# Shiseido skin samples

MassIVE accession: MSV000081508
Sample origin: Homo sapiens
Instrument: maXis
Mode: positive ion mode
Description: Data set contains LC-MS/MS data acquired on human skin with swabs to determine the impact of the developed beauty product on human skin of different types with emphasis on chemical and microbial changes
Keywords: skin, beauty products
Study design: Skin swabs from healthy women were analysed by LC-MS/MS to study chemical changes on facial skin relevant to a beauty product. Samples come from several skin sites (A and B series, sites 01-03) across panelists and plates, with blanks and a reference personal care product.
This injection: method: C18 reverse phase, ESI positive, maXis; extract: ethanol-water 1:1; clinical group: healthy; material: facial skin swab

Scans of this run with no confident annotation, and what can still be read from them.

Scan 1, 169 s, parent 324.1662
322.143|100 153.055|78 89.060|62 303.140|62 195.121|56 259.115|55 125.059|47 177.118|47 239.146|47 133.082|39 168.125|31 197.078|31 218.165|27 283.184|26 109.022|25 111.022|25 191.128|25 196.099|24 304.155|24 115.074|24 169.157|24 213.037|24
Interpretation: Neutral losses: C5H7NO3 to 195.121. By mass alone: 89.060 C4H9O2+. No formula scored well. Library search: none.

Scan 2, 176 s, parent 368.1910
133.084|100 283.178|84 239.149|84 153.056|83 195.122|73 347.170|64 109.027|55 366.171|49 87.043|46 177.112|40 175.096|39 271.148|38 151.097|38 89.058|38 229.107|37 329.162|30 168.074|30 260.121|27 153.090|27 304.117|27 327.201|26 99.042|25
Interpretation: Neutral losses: C5H7NO3 to 239.149. By mass alone: 89.058 C4H9O2+, 87.043 C4H7O2+. No formula scored well. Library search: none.

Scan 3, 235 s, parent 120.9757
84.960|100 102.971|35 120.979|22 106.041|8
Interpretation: Likely inorganic or metal-containing ion. A better scan would help confirm this.

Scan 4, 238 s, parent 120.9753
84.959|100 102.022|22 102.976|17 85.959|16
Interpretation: Likely inorganic or metal-containing ion. A better scan would help confirm this.

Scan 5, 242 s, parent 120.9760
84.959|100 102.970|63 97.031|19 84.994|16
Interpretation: Likely inorganic or metal-containing ion. A better scan would help confirm this.

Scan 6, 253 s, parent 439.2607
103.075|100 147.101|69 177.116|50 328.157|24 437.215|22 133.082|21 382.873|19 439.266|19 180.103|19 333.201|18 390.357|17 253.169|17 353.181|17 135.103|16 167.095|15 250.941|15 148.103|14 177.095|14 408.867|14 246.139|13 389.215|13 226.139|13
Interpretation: Ranked ion formulas (unconfirmed): C23H39N2O4S+, score 0.13. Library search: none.

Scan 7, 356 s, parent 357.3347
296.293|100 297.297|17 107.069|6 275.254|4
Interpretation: By mass alone: 107.069 C4H11O3+. No formula scored well. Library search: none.

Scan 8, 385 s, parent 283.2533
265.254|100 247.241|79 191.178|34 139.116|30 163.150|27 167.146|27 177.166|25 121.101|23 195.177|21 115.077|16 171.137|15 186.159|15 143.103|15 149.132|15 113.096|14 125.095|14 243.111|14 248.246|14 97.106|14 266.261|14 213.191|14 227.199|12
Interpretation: No formula scored well. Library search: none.

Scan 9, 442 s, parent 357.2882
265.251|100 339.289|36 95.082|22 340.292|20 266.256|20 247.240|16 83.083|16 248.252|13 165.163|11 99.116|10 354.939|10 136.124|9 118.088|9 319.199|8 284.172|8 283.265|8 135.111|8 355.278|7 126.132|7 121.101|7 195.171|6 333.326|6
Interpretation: By mass alone: 135.111 C5H15N2O2+, 99.116 C7H15+. No formula scored well. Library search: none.

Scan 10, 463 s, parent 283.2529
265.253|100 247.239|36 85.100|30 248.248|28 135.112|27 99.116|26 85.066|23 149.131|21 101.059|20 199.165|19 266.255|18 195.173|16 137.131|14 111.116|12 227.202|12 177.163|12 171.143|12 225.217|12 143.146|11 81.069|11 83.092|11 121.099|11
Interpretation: No formula scored well. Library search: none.

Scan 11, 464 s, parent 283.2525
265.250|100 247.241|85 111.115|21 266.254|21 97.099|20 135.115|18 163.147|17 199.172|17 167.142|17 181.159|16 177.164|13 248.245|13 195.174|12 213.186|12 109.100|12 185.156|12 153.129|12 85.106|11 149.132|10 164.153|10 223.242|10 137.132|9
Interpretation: No formula scored well. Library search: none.

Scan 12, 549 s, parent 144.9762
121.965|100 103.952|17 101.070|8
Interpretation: Likely inorganic or metal-containing ion. A better scan would help confirm this.

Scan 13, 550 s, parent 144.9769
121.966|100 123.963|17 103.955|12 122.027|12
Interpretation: Likely inorganic or metal-containing ion. A better scan would help confirm this.

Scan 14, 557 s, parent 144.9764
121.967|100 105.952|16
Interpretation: Likely inorganic or metal-containing ion. A better scan would help confirm this.

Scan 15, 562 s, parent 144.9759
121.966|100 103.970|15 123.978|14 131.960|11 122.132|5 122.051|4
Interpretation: Likely inorganic or metal-containing ion. A better scan would help confirm this.
